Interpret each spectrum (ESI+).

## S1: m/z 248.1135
data = [(73.0658,39),(85.0656,69,"C5H9O+"),(101.0241,31),(101.0605,79,"C5H9O2+"),(113.0602,999,"C6H9O2+"),(114.0636,68),(121.0289,73,"C7H5O2+"),(131.0708,57,"C6H11O3+"),(155.0703,79,"C8H11O3+ loss of C2H7NO3"),(197.0812,293),(213.0762,51,"C10H13O5+ loss of H2O + NH3"),(215.0918,146),(231.0865,387,"C10H15O6+ loss of NH3"),(232.0896,49)]
Interpretation: Ion formula probably C10H18NO6+. A better scan would help confirm this. Observed at 199 s.

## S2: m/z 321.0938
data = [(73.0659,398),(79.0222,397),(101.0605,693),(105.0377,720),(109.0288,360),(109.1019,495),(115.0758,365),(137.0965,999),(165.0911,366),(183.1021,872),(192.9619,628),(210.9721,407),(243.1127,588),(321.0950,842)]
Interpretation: Low-mass fragments fit 137.0965 C9H13O+, 115.0758 C6H11O2+, 109.1019 C8H13+, 109.0288 C6H5O2+, 101.0605 C5H9O2+. Ranked ion formulas (unconfirmed): C12H21N2O4S2+, score 0.25. Observed at 202 s.

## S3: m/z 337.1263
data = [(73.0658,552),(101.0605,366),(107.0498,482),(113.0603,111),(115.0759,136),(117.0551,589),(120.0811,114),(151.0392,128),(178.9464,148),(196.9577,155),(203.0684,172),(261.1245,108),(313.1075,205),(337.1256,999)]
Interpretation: Low-mass fragments fit 120.0811 C8H10N+, 117.0551 C5H9O3+, 115.0759 C6H11O2+, 113.0603 C6H9O2+, 107.0498 C7H7O+, 101.0605 C5H9O2+. Often a marker: 120.0811 (phenylalanine immonium); isomers are possible. Observed at 204 s.

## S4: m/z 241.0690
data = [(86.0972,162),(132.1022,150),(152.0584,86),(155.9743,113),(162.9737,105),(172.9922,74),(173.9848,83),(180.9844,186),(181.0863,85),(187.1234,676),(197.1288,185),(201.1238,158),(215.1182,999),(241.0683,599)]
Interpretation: Unknown. Observed at 199 s.

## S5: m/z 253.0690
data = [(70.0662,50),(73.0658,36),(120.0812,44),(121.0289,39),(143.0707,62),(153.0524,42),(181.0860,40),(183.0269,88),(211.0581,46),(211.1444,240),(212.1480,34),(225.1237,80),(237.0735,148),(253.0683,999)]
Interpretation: Losses from the precursor: C2H2O to 211.0581. Low-mass fragments fit 143.0707 C7H11O3+. Observed at 199 s.

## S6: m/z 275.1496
data = [(73.0658,999,"C4H9O+"),(85.0292,563,"C4H5O2+"),(98.0608,82),(101.0604,184,"C5H9O2+"),(103.0397,110,"C4H7O3+"),(131.0344,534,"C5H7O4+"),(184.0192,153),(185.0813,157,"C9H13O4+ loss of C4H10O2"),(203.0917,398,"C9H15O5+ loss of C4H8O"),(231.0145,552),(240.9988,87),(259.0094,167),(259.0594,87),(275.1488,87,"C13H23O6+ precursor")]
Interpretation: Ion formula probably C13H23O6+. Observed at 201 s.

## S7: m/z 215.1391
data = [(69.0709,49,"C5H9+"),(73.0658,125,"C4H9O+"),(87.0449,102,"C4H7O2+"),(101.0240,42,"C4H5O3+"),(101.0605,273,"C5H9O2+"),(115.0394,111,"C5H7O3+"),(155.0704,159,"C8H11O3+ loss of C2H8N2"),(171.0654,55),(179.1183,38),(197.0812,48),(197.1290,999,"C10H17N2O2+ loss of H2O"),(198.1322,120),(213.1497,80),(215.1392,199,"C10H19N2O3+ precursor")]
Interpretation: [M+H]+ of C10H18N2O3; a weak lead is Dethiobiotin, CC1NC(=O)NC1CCCCCC(=O)O or something close to it. Observed at 203 s.
Ranked candidates for C10H18N2O3 [M+H]+: Dethiobiotin, CC1NC(=O)NC1CCCCCC(=O)O (0.25); CC(C)CC1NC(CCC(=O)O)NC1=O (0.04); none of these (0.71)

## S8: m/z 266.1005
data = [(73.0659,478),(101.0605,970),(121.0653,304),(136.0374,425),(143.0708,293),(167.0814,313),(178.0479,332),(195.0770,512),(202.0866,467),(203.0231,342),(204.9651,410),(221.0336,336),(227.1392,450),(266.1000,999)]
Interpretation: Low-mass fragments fit 143.0708 C7H11O3+, 121.0653 C8H9O+, 101.0605 C5H9O2+. Observed at 197 s.

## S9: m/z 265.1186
data = [(73.0658,223,"C4H9O+"),(100.0401,117,"C4H6NO2+"),(101.0604,275,"C5H9O2+"),(120.0813,999,"C8H10N+"),(121.0289,109,"C7H5O2+"),(121.0846,117),(139.0394,89,"C7H7O3+"),(151.0731,136),(163.0755,249,"C10H11O2+"),(166.0865,484,"C9H12NO2+ loss of C4H5NO2"),(204.9649,230),(205.0863,109,"C12H13O3+ loss of CH4N2O"),(207.0657,88,"C11H11O4+ loss of C2H6N2"),(247.0962,107)]
Interpretation: Ion formula probably C13H17N2O4+. The call may need more than this one scan. Observed at 202 s.

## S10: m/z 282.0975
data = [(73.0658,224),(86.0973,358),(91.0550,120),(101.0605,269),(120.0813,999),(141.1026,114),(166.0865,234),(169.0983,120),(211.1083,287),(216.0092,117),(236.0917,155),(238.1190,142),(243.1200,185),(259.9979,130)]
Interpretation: Ranked ion formulas (unconfirmed): C13H16NO6+, score 0.80. The first would be C13H15NO6 as [M+H]+. Under C13H16NO6+: assigned ions: 236.0917 C12H14NO4+, 166.0865 C9H12NO2+, 120.0813 C8H10N+, 101.0605 C5H9O2+, 91.0550 C7H7+, 86.0973 C5H12N+, 73.0658 C4H9O+. Observed at 207 s.

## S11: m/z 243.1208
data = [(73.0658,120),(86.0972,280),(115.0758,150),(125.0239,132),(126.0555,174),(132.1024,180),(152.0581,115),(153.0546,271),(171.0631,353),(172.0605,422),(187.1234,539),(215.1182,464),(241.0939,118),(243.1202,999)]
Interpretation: Losses from the precursor: C3H9NO2 to 152.0581. Low-mass fragments fit 132.1024 C6H14NO2+, 115.0758 C6H11O2+, 86.0972 C5H12N+, 73.0658 C4H9O+. Often a marker: 86.0972 (leucine or isoleucine immonium); isomers are possible. Observed at 205 s.

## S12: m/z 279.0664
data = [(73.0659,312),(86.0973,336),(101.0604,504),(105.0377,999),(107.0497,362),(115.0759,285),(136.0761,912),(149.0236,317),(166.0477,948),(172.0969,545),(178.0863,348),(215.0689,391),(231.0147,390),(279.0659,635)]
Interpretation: Low-mass fragments fit 136.0761 C8H10NO+, 115.0759 C6H11O2+, 107.0497 C7H7O+, 101.0604 C5H9O2+, 86.0973 C5H12N+. Often a marker: 136.0761 (tyrosine immonium), 86.0973 (leucine or isoleucine immonium); isomers are possible. Observed at 207 s.

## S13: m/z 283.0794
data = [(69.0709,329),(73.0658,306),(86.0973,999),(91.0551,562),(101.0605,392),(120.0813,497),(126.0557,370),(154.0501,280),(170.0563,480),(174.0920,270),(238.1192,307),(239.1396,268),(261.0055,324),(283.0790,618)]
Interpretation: Low-mass fragments fit 170.0563 C6H8N3O3+, 126.0557 C6H8NO2+, 120.0813 C8H10N+, 101.0605 C5H9O2+, 91.0551 C7H7+, 73.0658 C4H9O+. Often a marker: 120.0813 (phenylalanine immonium), 91.0551 (benzyl or tropylium); isomers are possible. Observed at 201 s.

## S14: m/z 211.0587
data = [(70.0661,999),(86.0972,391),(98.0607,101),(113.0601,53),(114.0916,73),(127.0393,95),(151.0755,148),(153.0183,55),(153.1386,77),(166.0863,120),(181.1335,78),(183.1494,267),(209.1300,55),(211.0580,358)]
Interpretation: Low-mass fragments fit 127.0393 C6H7O3+, 113.0601 C6H9O2+. Observed at 199 s.

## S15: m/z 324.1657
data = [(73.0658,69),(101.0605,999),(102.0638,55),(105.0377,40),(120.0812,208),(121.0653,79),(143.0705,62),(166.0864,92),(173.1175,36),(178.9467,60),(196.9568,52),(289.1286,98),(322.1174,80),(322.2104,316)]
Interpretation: Low-mass fragments fit 121.0653 C8H9O+, 120.0812 C8H10N+, 101.0605 C5H9O2+, 73.0658 C4H9O+. Often a marker: 120.0812 (phenylalanine immonium); isomers are possible. Observed at 206 s.

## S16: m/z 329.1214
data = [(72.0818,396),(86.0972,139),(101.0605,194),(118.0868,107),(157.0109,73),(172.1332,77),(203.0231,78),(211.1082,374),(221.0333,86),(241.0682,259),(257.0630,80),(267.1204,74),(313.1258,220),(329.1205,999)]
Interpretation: Low-mass fragments fit 118.0868 C5H12NO2+, 101.0605 C5H9O2+, 86.0972 C5H12N+. Often a marker: 86.0972 (leucine or isoleucine immonium); isomers are possible. Observed at 204 s.

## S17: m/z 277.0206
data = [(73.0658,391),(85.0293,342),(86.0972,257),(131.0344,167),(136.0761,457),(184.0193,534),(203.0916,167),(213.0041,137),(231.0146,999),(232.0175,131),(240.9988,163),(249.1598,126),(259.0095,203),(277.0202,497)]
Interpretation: Low-mass fragments fit 85.0293 C4H5O2+. Observed at 197 s.

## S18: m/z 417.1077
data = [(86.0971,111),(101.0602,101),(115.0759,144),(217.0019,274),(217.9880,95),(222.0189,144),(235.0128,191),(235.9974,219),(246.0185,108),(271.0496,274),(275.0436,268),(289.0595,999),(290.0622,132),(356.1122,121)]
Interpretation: Losses from the precursor: C6H10O4 to 271.0496. Low-mass fragments fit 115.0759 C6H11O2+, 101.0602 C5H9O2+, 86.0971 C5H12N+. Ranked ion formulas (unconfirmed): C15H21N4O8S+, score 0.11. Observed at 198 s.

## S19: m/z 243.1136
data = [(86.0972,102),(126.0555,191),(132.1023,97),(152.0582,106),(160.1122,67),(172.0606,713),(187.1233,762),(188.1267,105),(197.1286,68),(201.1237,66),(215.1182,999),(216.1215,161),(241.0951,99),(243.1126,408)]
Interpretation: Low-mass fragments fit 160.1122 C11H14N+, 86.0972 C5H12N+. Observed at 200 s.

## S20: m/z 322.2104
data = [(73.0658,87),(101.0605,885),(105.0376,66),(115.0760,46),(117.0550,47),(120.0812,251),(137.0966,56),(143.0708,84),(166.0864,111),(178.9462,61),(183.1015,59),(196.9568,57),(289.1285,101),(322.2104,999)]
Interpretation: Low-mass fragments fit 143.0708 C7H11O3+, 137.0966 C9H13O+, 120.0812 C8H10N+, 117.0550 C5H9O3+, 115.0760 C6H11O2+, 101.0605 C5H9O2+. Often a marker: 120.0812 (phenylalanine immonium); isomers are possible. Observed at 207 s.

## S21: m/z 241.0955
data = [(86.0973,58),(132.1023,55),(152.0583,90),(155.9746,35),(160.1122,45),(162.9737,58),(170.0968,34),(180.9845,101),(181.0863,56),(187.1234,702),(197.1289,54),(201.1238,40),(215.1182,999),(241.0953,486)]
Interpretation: The ion is C12H14N2NaO2+. This ion alone may not settle the call. Some main peaks are unassigned, so the spectrum may be mixed. Observed at 201 s.

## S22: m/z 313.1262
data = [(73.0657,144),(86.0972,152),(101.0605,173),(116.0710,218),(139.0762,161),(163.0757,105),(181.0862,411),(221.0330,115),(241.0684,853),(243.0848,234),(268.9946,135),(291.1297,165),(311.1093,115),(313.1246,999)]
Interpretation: Low-mass fragments fit 139.0762 C8H11O2+, 116.0710 C5H10NO2+, 101.0605 C5H9O2+, 86.0972 C5H12N+, 73.0657 C4H9O+. Often a marker: 86.0972 (leucine or isoleucine immonium); isomers are possible. Observed at 206 s.

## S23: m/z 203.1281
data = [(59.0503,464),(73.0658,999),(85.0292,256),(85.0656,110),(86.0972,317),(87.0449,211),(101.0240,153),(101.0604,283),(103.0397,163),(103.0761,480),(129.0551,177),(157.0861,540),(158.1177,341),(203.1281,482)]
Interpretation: Losses from the precursor: C2H6O to 157.0861. Low-mass fragments fit 129.0551 C6H9O3+, 103.0761 C5H11O2+, 103.0397 C4H7O3+, 101.0604 C5H9O2+, 101.0240 C4H5O3+, 87.0449 C4H7O2+, 86.0972 C5H12N+, 85.0656 C5H9O+, 85.0292 C4H5O2+, 73.0658 C4H9O+. Often a marker: 86.0972 (leucine or isoleucine immonium); isomers are possible. Observed at 205 s.

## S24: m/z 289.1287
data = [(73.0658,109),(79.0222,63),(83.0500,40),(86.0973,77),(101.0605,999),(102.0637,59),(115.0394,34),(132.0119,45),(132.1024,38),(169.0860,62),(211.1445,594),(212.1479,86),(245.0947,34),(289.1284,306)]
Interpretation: Low-mass fragments fit 101.0605 C5H9O2+, 86.0973 C5H12N+, 73.0658 C4H9O+. Observed at 205 s.

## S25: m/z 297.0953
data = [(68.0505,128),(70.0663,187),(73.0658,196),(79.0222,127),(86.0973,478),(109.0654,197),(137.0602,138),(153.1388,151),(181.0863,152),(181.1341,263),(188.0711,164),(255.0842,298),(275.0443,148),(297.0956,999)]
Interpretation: Low-mass fragments fit 109.0654 C7H9O+, 86.0973 C5H12N+. Often a marker: 86.0973 (leucine or isoleucine immonium); isomers are possible. Observed at 199 s.

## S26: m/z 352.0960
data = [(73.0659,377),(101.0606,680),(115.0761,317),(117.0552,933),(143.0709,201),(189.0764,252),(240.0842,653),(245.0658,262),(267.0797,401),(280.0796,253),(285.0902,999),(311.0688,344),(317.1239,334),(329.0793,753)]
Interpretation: Low-mass fragments fit 143.0709 C7H11O3+, 117.0552 C5H9O3+, 115.0761 C6H11O2+, 101.0606 C5H9O2+. Observed at 203 s.

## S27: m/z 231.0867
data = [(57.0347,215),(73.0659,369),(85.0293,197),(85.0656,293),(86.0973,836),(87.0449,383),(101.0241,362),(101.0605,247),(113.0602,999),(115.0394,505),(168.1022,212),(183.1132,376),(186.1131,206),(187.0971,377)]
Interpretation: Losses from the precursor: CO2 to 187.0971, C6H10O4 to 85.0293. Low-mass fragments fit 115.0394 C5H7O3+, 113.0602 C6H9O2+, 101.0605 C5H9O2+, 101.0241 C4H5O3+, 87.0449 C4H7O2+, 85.0656 C5H9O+, 85.0293 C4H5O2+. Observed at 205 s.

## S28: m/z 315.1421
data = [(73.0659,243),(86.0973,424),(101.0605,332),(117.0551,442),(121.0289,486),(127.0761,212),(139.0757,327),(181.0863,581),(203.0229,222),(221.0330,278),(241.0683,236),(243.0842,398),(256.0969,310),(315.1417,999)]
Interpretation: Low-mass fragments fit 127.0761 C7H11O2+, 117.0551 C5H9O3+, 101.0605 C5H9O2+, 86.0973 C5H12N+. Often a marker: 86.0973 (leucine or isoleucine immonium); isomers are possible. Observed at 206 s.

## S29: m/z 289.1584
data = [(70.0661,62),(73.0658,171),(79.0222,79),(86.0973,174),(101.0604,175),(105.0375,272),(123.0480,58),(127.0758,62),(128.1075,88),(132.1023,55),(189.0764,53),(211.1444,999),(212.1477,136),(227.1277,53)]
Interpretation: Low-mass fragments fit 132.1023 C6H14NO2+, 128.1075 C7H14NO+, 127.0758 C7H11O2+, 101.0604 C5H9O2+, 86.0973 C5H12N+, 73.0658 C4H9O+, 70.0661 C4H8N+. Often a marker: 86.0973 (leucine or isoleucine immonium); isomers are possible. Ranked ion formulas (unconfirmed): C13H25N2O3S+, score 0.35. Observed at 201 s.

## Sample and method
Sample origin: Fusarium fujikuroi
MS platform: Q Exactive
Medium: low-nitrogen ICI medium (6 mM NH4NO3)
Treatment: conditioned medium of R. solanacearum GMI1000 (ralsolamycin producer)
Material: culture extract
Title: Fusarium
